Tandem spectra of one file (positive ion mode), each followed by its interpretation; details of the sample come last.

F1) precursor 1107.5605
{"data": [[133.0458,17],[145.0490,34,"C6H9O4+"],[149.1291,14],[159.0270,16],[163.0601,17,"C6H11O5+"],[177.0356,14],[233.1869,17],[309.0961,13,"C15H17O7+"],[381.3169,33,"C27H41O+"],[421.3560,33],[422.3479,36],[423.3547,12],[439.3574,100,"C30H47O2+"],[440.3619,25],[571.3998,12],[589.3994,15],[783.4669,12],[1107.5529,42,"C53H87O24+ precursor"]]}
ID: C53H87O24+; most likely C53H86O24 as [M+H]+. No structure assigned. Estimated probability 0.78. tR 3.7 min.
Chance of each structure for C53H86O24 [M+H]+: Soyasaponin A2, CC1(C)CC2C3=CCC4C5(C)CCC(OC6OC(C(=O)O)C(O)C(O)C6OC6OC(CO)C(O)C(O)C6O)C(C)(CO)C5CCC4(C)C3(C)CCC2(C)C(OC2OCC(O)C(OC3OC(CO)C(O)C(O)C3O)C2O)C1O 0.30; CC1(C)CC2C3=CCC4C5(C)CCC(OC6OC(C(=O)O)C(O)C(O)C6OC6OC(CO)C(O)C(O)C6OC6OC(CO)C(O)C(O)C6O)C(C)(CO)C5CCC4(C)C3(C)CCC2(C)C(OC2OCC(O)C(O)C2O)C1O 0.15; CC1(C)CC2C3=CCC4C5(C)CCC(OC6OC(C(=O)O)C(O)C(O)C6OC6OC(CO)C(O)C(O)C6O)C(C)(CO)C5CCC4(C)C3(C)CCC2(C)C(OC2OCC(O)C(O)C2OC2OC(CO)C(O)C(O)C2O)C1O 0.12; something else 0.43

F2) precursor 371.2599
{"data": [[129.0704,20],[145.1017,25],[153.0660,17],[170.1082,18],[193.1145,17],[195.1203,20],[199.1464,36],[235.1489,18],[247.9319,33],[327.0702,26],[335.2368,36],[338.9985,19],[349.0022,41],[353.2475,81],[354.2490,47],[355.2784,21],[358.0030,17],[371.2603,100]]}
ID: Best ion formula, uncertain: C24H35O3+. Much of the strong signal is not assigned to this ion. tR 4.2 min.

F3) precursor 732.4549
{"data": [[83.0497,15,"C5H7O+"],[115.0737,7],[116.0699,7,"C5H10NO2+"],[127.0761,16,"C7H11O2+"],[144.1041,12],[158.1174,100,"C8H16NO2+"],[159.1178,24],[279.0430,6],[302.2014,11],[412.4907,7],[574.3600,79,"C29H52NO10+ loss of C8H14O3"],[575.3624,27],[576.3653,26],[577.3768,12],[660.5931,7],[675.2571,8],[714.4313,8],[732.4549,71,"C37H66NO13+ precursor"]]}
ID: C37H66NO13+; most likely C37H65NO13 as [M+H]+. No structure assigned. Estimated probability 0.73. tR 3.5 min.

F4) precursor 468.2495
{"data": [[145.0290,10,"C9H5O2+"],[147.0444,16,"C9H7O2+"],[159.0898,2],[177.0552,24,"C10H9O3+"],[178.0597,5],[204.1016,7,"C12H14NO2+"],[205.1042,2],[221.1283,3,"C12H17N2O2+"],[234.1144,15],[274.2000,2,"C14H28NO4+ loss of C12H6N2O"],[275.1748,3,"C16H23N2O2+ loss of C10H11NO3"],[292.2037,17],[293.2058,5],[302.1188,2],[305.1902,3,"C22H25O+ loss of C4H9N3O4"],[322.2115,16,"C17H28N3O3+ loss of C9H6O2"],[323.2168,3],[468.2508,100,"C26H34N3O5+ precursor"]]}
ID: [M+H]+ of C26H33N3O5; a weak lead is COc1cc(C=CC(=O)NCCCCN(CCCN)C(=O)C=Cc2ccc(O)cc2)ccc1O or something close to it. Estimated probability 0.52. tR 2.8 min.
Chance of each structure for C26H33N3O5 [M+H]+: COc1cc(C=CC(=O)NCCCCN(CCCN)C(=O)C=Cc2ccc(O)cc2)ccc1O 0.12; COc1cc(C=CC(=O)NCCCCNCCCNC(=O)C=Cc2ccc(O)cc2)ccc1O 0.11; COc1cc(C=CC(=O)N(CCCCN)CCCNC(=O)C=Cc2ccc(O)cc2)ccc1O 0.10; COc1cc(C=CC(=O)NCCCNCCCCNC(=O)C=Cc2ccc(O)cc2)ccc1O 0.05; something else 0.62

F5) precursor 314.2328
{"data": [[85.0275,48,"C4H5O2+"],[86.0306,9],[149.0134,11],[149.0593,100,"C9H9O2+ loss of C8H23NO2"],[150.0564,16],[200.0176,8],[207.0282,12],[213.0590,9],[216.1276,10],[229.0705,9],[238.0892,8],[243.0598,6],[243.1760,8,"C17H23O+ loss of H9NO3"],[254.1399,9],[255.1663,12],[257.1398,7],[264.9612,9],[314.2343,48,"C17H32NO4+ precursor"]]}
ID: Best ion formula, uncertain: C17H32NO4+. Estimated probability 0.55. tR 4.0 min.

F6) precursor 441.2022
{"data": [[136.9994,6],[145.0353,13],[149.0539,6],[159.0265,6],[160.0791,6],[177.0559,100,"C10H9O3+"],[178.0571,5],[265.1255,7],[265.1548,50,"C14H21N2O3+ loss of C10H8O3"],[266.1406,9,"C14H20NO4+ loss of C10H9NO2"],[295.0845,7],[359.9424,5],[381.9915,5],[400.0844,9],[408.4708,7],[420.4790,6],[433.1749,6],[441.2025,45,"C24H29N2O6+ precursor"]]}
ID: [M+H]+ of C24H28N2O6; probably Diferuloyl putrescine, COc1cc(C=CC(=O)NCCCCNC(=O)C=Cc2ccc(O)c(OC)c2)ccc1O or a near isomer. Estimated probability 0.74. tR 3.4 min.
Chance of each structure for C24H28N2O6 [M+H]+: Diferuloyl putrescine, COc1cc(C=CC(=O)NCCCCNC(=O)C=Cc2ccc(O)c(OC)c2)ccc1O 0.45; something else 0.55

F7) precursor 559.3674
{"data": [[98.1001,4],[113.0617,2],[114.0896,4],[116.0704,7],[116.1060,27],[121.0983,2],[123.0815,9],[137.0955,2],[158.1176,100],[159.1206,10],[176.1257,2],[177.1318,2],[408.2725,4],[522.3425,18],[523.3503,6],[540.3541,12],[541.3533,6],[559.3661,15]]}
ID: Small ions: 123.0815 C8H11O+, 116.0704 C5H10NO2+. No formula scored well. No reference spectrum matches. tR 4.0 min.

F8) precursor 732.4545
{"data": [[83.0493,23,"C5H7O+"],[115.0754,18,"C6H11O2+"],[116.0754,10],[116.1066,27,"C6H14NO+"],[127.0706,12],[158.1184,100,"C8H16NO2+"],[159.1204,30],[303.1480,10],[316.2090,13],[574.2691,10],[574.3623,80,"C29H52NO10+ loss of C8H14O3"],[575.3591,45],[576.2196,11],[576.3798,19],[577.3720,10],[627.4752,11],[659.9493,10],[732.4540,45,"C37H66NO13+ precursor"]]}
ID: Best ion formula, uncertain: C37H66NO13+. Estimated probability 0.57. tR 3.5 min.

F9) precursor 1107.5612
{"data": [[141.0210,19],[163.0604,27,"C6H11O5+"],[201.1667,12],[339.0952,12],[363.2957,11],[381.3156,29,"C27H41O+"],[382.3163,10],[419.3249,10],[421.3458,51,"C30H45O+"],[422.3477,33],[439.3572,100,"C30H47O2+"],[440.3615,31],[571.4034,18],[589.4105,17],[597.3856,10],[765.4399,12,"C41H65O13+"],[783.4609,17,"C34H71O19+"],[1107.5593,43,"C53H87O24+ precursor"]]}
ID: [M+H]+ of C53H86O24; a weak lead is Soyasaponin A2, CC1(C)CC2C3=CCC4C5(C)CCC(OC6OC(C(=O)O)C(O)C(O)C6OC6OC(CO)C(O)C(O)C6O)C(C)(CO)C5CCC4(C)C3(C)CCC2(C)C(OC2OCC(O)C(OC3OC(CO)C(O)C(O)C3O)C2O)C1O or something close to it. Estimated probability 0.53. tR 3.7 min.
Chance of each structure for C53H86O24 [M+H]+: Soyasaponin A2, CC1(C)CC2C3=CCC4C5(C)CCC(OC6OC(C(=O)O)C(O)C(O)C6OC6OC(CO)C(O)C(O)C6O)C(C)(CO)C5CCC4(C)C3(C)CCC2(C)C(OC2OCC(O)C(OC3OC(CO)C(O)C(O)C3O)C2O)C1O 0.53; CC1(C)CC2C3=CCC4C5(C)CCC(OC6OC(C(=O)O)C(O)C(O)C6OC6OC(CO)C(O)C(O)C6O)C(C)(CO)C5CCC4(C)C3(C)CCC2(C)C(OC2OCC(O)C(O)C2OC2OC(CO)C(O)C(O)C2O)C1O 0.15; CC1(C)CC2C3=CCC4C5(C)CCC(OC6OC(C(=O)O)C(O)C(O)C6OC6OC(CO)C(O)C(O)C6OC6OC(CO)C(O)C(O)C6O)C(C)(CO)C5CCC4(C)C3(C)CCC2(C)C(OC2OCC(O)C(O)C2O)C1O 0.10; something else 0.22

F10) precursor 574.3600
{"data": [[87.0466,12],[116.0680,6],[116.1060,28,"C6H14NO+"],[158.1170,100,"C8H16NO2+"],[159.1206,13],[269.0469,6],[310.9126,6],[311.9707,6],[353.1837,7],[361.2297,6],[441.0442,7],[494.2039,6],[498.4685,8],[504.1448,8],[506.1628,6],[556.3486,14,"C29H50NO9+ loss of H2O"],[569.2859,7],[574.3605,86,"C29H52NO10+ precursor"]]}
ID: Best ion formula, uncertain: C29H52NO10+. Estimated probability 0.53. tR 3.4 min.

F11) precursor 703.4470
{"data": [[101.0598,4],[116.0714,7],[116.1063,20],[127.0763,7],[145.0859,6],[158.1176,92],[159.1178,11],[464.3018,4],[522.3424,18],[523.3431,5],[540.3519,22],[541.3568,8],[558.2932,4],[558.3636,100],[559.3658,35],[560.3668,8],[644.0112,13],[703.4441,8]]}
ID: Small ions: 159.1178 C12H15+, 127.0763 C7H11O2+, 116.0714 C5H10NO2+. Formula candidates: C46H59N2O4+, score 0.09. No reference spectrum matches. tR 3.8 min.

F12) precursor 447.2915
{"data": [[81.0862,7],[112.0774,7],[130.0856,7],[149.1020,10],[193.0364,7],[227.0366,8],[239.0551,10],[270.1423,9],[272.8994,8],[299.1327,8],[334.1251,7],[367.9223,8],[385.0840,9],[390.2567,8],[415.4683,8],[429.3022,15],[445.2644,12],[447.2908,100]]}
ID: Best ion formula, uncertain: C21H44NaO8+. Another ion of the same compound would help confirm this. tR 3.9 min.

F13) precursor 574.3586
{"data": [[116.0694,6,"C5H10NO2+"],[116.1044,22],[123.0830,7],[154.9294,7],[158.1186,77,"C8H16NO2+"],[159.0330,7],[214.1813,6,"C12H24NO2+"],[236.9727,6],[325.9287,6],[347.1522,6],[389.1578,6],[467.0686,7],[474.0347,7],[482.0974,8],[487.1622,8],[504.2055,7],[556.3465,10,"C29H50NO9+ loss of H2O"],[574.3568,100,"C29H52NO10+ precursor"]]}
ID: Best ion formula, uncertain: C29H52NO10+. Estimated probability 0.53. tR 3.4 min.
Chance of each structure for C29H51NO10 [M+H]+: COC1(C)CC(C)C(=O)C(C)C(O)C(C)(O)C(C)OC(=O)C(C)C(=O)C(C)C1OC1OC(C)CC(N(C)C)C1O 0.19; CCC1OC(=O)C(C)C(=O)C(C)C(OC2OC(C)CC(N(C)C)C2O)C(C)(O)CC(C)C(=O)C(C)C(O)C1(C)O 0.08; something else 0.73

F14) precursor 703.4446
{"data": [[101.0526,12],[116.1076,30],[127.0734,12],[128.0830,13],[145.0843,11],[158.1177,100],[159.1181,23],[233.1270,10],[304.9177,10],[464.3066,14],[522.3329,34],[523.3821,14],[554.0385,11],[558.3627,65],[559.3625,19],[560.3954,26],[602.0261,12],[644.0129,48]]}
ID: Losses from the precursor: C6H12O6 to 523.3821. No formula scored well. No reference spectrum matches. tR 3.8 min.

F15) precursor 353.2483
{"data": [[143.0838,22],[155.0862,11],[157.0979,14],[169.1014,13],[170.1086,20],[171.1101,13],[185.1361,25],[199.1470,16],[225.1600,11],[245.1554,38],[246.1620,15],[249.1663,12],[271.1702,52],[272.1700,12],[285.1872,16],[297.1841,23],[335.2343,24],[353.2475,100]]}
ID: Best ion formula, uncertain: C24H33O2+. Possibly formed in the source. tR 4.2 min.

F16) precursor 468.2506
{"data": [[145.0280,8,"C9H5O2+"],[147.0451,14,"C9H7O2+"],[149.0587,4],[159.0913,3,"C10H11N2+"],[177.0556,32,"C10H9O3+"],[204.1012,12,"C12H14NO2+"],[205.0994,4],[234.1113,15,"C13H16NO3+"],[251.1397,5,"C13H19N2O3+"],[274.1944,3],[275.1798,3,"C21H23+ loss of C5H11N3O5"],[292.2008,24,"C16H26N3O2+ loss of C10H8O3"],[293.2056,3],[305.1900,4,"C22H25O+ loss of C4H9N3O4"],[322.2119,14,"C17H28N3O3+ loss of C9H6O2"],[323.2123,4],[397.1785,5],[468.2499,100,"C26H34N3O5+ precursor"]]}
ID: [M+H]+ of C26H33N3O5; a weak lead is COc1cc(C=CC(=O)NCCCCN(CCCN)C(=O)C=Cc2ccc(O)cc2)ccc1O or something close to it. Likely class: Cinnamic acids and derivatives. Estimated probability 0.52. tR 2.9 min.
Chance of each structure for C26H33N3O5 [M+H]+: COc1cc(C=CC(=O)NCCCCN(CCCN)C(=O)C=Cc2ccc(O)cc2)ccc1O 0.11; COc1cc(C=CC(=O)NCCCCNCCCNC(=O)C=Cc2ccc(O)cc2)ccc1O 0.11; COc1cc(C=CC(=O)N(CCCCN)CCCNC(=O)C=Cc2ccc(O)cc2)ccc1O 0.10; COc1cc(C=CC(=O)NCCCNCCCCNC(=O)C=Cc2ccc(O)cc2)ccc1O 0.05; something else 0.63

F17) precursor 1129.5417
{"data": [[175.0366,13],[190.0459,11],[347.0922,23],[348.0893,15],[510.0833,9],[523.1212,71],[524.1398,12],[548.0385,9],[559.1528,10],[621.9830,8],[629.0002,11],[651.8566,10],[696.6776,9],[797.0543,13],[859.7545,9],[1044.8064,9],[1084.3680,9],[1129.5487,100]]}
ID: Composition C53H86NaO24+; not identified further. Another ion of the same compound would help confirm this. tR 3.7 min.

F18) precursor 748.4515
{"data": [[116.0669,9],[123.0816,8,"C8H11O+"],[158.1181,93,"C8H16NO2+"],[261.1673,8],[318.0262,7,"C14H8NO8+"],[385.8708,8],[398.0540,7,"C12H16NO14+"],[413.0077,11],[457.4775,7,"C33H61+"],[532.3467,9,"C27H50NO9+"],[538.3364,8,"C29H48NO8+"],[574.3633,31,"C29H52NO10+ loss of C8H14O4"],[608.9231,7],[615.0568,10],[705.9886,16],[729.7559,7],[745.5103,9],[748.4467,100,"C37H66NO14+ precursor"]]}
ID: [M+H]+ of C37H65NO14; best candidate, uncertain: erythromycin E, CCC1OC(=O)C2COC3(CC(C)(OC)C(O)C(C)O3)OC2C(C)C(OC2OC(C)CC(N(C)C)C2O)C(C)(O)CC(C)C(=O)C(C)C(O)C1(C)O. Estimated probability 0.58. tR 3.6 min.
Chance of each structure for C37H65NO14 [M+H]+: erythromycin E, CCC1OC(=O)C2COC3(CC(C)(OC)C(O)C(C)O3)OC2C(C)C(OC2OC(C)CC(N(C)C)C2O)C(C)(O)CC(C)C(=O)C(C)C(O)C1(C)O 0.58; something else 0.42

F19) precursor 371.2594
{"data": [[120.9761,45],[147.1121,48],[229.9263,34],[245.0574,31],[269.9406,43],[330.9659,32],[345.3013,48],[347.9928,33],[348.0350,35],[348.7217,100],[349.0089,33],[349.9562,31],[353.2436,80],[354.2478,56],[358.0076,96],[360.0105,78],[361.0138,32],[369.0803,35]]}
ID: Composition C24H35O3+; not identified further. A better scan would help confirm this. Much of the strong signal is not assigned to this ion. tR 3.6 min.

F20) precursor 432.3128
{"data": [[99.0812,8,"C6H11O+"],[157.0158,7],[164.1494,7],[175.1199,6],[183.0263,7],[227.9871,8],[229.1627,7],[239.1681,7],[264.1570,8],[266.8745,8],[269.0171,7],[329.1225,8],[382.0554,7],[413.0464,8],[414.2468,22],[414.3027,100,"C26H40NO3+ loss of H2O"],[415.3052,43],[417.3112,10]]}
ID: Best ion formula, uncertain: C26H42NO4+. Estimated probability 0.79. tR 4.1 min.

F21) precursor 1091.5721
{"data": [[127.0402,14,"C6H7O3+"],[141.0175,11,"C6H5O4+"],[203.1844,10],[219.1775,11],[339.0884,11,"C19H15O6+"],[405.3515,34,"C30H45+"],[423.3600,100,"C30H47O+"],[424.3625,15],[441.3677,13],[555.4006,10],[564.8596,10],[573.4106,22],[574.4141,12],[591.4193,10],[765.4396,12,"C41H65O13+"],[767.4756,19,"C38H71O15+"],[768.4487,10],[1091.5612,32,"C53H87O23+ precursor"]]}
ID: [M+H]+ of C53H86O23; probably CC1(C)CC2C3=CCC4C5(C)CCC(OC6OC(C(=O)O)C(O)C(O)C6OC6OC(CO)C(O)C(O)C6OC6OC(CO)C(O)C(O)C6O)C(C)(CO)C5CCC4(C)C3(C)CCC2(C)CC1OC1OCC(O)C(O)C1O or a near isomer. A better scan would help confirm this. Estimated probability 0.71. tR 3.9 min.
Chance of each structure for C53H86O23 [M+H]+: Kudzusaponin SA3, CC1OC(OC2C(OC3C(OC4CCC5(C)C(CCC6(C)C5CC=C5C7CC(C)(C)C(O)C(OC8OCC(O)C(O)C8O)C7(C)CCC56C)C4(C)CO)OC(C(=O)O)C(O)C3O)OC(CO)C(O)C2O)C(O)C(O)C1O 0.30; CC1(C)CC2C3=CCC4C5(C)CCC(OC6OC(C(=O)O)C(O)C(O)C6OC6OC(CO)C(O)C(O)C6OC6OC(CO)C(O)C(O)C6O)C(C)(CO)C5CCC4(C)C3(C)CCC2(C)CC1OC1OCC(O)C(O)C1O 0.25; CC1OC(OC2C(OC3C(OC4CCC5(C)C(CCC6(C)C5CC=C5C7CC(C)(CO)CC(O)C7(C)CCC56C)C4(C)CO)OC(C(=O)O)C(O)C3O)OC(CO)C(O)C2OC2OCC(O)C(O)C2O)C(O)C(O)C1O 0.06; something else 0.39

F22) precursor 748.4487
{"data": [[98.0962,6,"C6H12N+"],[123.0795,7,"C8H11O+"],[158.1183,100,"C8H16NO2+"],[160.1186,4],[415.7298,5],[450.0453,4],[462.8845,5],[538.3333,6],[556.3600,7],[564.6109,5],[571.4155,5],[574.3649,31],[584.9883,5],[605.3839,4],[654.3763,7],[705.9766,7],[712.4305,5,"C37H62NO12+ loss of 2 H2O"],[748.4487,41,"C37H66NO14+ precursor"]]}
ID: C37H66NO14+; most likely C37H65NO14 as [M+H]+. No structure assigned. A better scan would help confirm this. Estimated probability 0.76. tR 3.7 min.
Chance of each structure for C37H65NO14 [M+H]+: erythromycin E, CCC1OC(=O)C2COC3(CC(C)(OC)C(O)C(C)O3)OC2C(C)C(OC2OC(C)CC(N(C)C)C2O)C(C)(O)CC(C)C(=O)C(C)C(O)C1(C)O 0.35; COC1(C)CC2(OCCC3OC(=O)C(C)C(O2)C(C)C(OC2OC(C)CC(N(C)C)C2O)C(C)(O)CC(C)C(=O)C(C)C(O)C3(C)O)OC(C)C1O 0.06; something else 0.59

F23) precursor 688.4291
{"data": [[102.0880,16],[123.0812,11,"C8H11O+"],[144.1027,100,"C7H14NO2+"],[232.0645,10,"C5H14NO9+"],[288.1742,8,"C21H22N+"],[411.0810,9],[448.2584,10],[462.2674,10,"C22H40NO9+"],[526.3370,57,"C28H48NO8+ loss of C7H14O4"],[527.3375,11],[544.3486,50,"C28H50NO9+ loss of C7H12O3"],[545.3530,23],[602.0068,12],[602.9734,13],[622.0066,12],[640.9985,13],[667.0186,12],[667.9999,13]]}
ID: Best ion formula, uncertain: C35H62NO12+. Estimated probability 0.84. tR 3.7 min.

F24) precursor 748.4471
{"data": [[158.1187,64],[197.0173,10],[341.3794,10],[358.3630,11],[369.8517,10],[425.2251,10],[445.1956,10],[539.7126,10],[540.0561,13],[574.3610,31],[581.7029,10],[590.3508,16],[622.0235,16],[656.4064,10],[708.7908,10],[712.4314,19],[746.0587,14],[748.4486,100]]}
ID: [M+H]+ of C37H65NO14; best candidate, uncertain: erythromycin E, CCC1OC(=O)C2COC3(CC(C)(OC)C(O)C(C)O3)OC2C(C)C(OC2OC(C)CC(N(C)C)C2O)C(C)(O)CC(C)C(=O)C(C)C(O)C1(C)O. tR 3.6 min.

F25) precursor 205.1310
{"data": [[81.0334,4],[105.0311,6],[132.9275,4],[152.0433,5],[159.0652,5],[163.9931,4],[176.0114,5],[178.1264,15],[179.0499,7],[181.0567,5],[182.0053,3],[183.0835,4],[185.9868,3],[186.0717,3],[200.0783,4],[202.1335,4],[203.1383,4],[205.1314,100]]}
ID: Best ion formula, uncertain: C10H18N2NaO+. A better scan would help confirm this. tR 3.0 min.

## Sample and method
Source: Homo sapiens
Mass spectrometer: impact
Study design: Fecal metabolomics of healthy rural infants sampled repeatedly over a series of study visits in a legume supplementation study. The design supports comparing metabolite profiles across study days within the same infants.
Extract: ethanol-water (9:1)
Time: day 2
Clinical group: healthy
Material: feces
Method: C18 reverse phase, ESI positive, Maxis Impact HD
Project: Malawi Legume Study
